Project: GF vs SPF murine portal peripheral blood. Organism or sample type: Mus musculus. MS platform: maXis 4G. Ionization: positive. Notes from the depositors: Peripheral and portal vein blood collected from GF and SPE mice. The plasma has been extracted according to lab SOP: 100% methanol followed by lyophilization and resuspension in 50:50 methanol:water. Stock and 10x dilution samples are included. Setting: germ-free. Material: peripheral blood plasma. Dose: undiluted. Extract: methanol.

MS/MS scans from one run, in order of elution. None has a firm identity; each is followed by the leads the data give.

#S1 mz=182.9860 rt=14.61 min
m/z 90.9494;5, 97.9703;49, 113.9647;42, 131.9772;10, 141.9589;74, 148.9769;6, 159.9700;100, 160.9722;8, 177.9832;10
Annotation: Reads as inorganic or metal-containing ion.

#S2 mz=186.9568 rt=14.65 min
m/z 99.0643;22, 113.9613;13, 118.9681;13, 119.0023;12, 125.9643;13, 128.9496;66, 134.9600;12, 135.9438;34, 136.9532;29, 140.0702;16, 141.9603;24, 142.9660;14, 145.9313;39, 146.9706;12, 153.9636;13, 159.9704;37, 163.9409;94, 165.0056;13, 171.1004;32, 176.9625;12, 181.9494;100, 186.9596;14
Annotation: Reads as inorganic or metal-containing ion.

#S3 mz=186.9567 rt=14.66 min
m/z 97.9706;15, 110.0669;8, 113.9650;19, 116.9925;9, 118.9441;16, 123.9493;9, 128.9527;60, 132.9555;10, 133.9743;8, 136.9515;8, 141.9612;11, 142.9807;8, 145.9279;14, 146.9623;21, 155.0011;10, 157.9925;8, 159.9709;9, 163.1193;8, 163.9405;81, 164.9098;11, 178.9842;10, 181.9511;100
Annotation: Reads as inorganic or metal-containing ion.

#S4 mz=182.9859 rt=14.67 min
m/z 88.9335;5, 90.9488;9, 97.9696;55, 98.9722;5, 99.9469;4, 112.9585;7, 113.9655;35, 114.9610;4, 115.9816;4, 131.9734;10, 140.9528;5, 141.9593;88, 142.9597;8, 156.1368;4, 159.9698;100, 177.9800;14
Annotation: Reads as inorganic or metal-containing ion.

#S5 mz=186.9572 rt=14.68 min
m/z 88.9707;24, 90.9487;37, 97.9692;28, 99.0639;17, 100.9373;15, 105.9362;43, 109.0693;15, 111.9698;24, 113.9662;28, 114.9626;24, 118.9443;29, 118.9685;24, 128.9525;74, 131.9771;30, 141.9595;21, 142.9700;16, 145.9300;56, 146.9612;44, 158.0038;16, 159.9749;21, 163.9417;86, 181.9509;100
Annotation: Reads as inorganic or metal-containing ion.

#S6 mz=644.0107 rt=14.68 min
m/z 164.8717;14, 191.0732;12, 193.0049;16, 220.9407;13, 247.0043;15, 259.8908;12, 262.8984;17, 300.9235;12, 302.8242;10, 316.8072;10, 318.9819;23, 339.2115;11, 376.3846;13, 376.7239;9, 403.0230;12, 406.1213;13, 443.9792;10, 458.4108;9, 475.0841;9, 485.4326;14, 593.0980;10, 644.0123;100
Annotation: Reads as inorganic or metal-containing ion.

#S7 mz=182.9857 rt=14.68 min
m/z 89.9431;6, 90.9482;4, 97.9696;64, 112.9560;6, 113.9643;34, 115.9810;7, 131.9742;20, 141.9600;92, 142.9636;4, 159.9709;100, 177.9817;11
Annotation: Reads as inorganic or metal-containing ion.

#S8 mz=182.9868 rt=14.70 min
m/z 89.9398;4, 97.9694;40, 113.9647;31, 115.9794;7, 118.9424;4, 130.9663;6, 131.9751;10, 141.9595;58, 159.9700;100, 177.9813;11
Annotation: Reads as inorganic or metal-containing ion.

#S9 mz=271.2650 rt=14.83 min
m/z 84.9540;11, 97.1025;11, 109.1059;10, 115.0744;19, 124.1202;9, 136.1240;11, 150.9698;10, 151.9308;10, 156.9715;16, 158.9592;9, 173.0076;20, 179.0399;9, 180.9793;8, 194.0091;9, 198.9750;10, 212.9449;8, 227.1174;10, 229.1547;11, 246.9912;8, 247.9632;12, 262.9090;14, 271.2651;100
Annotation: Small ions: 97.1025 C7H13+.
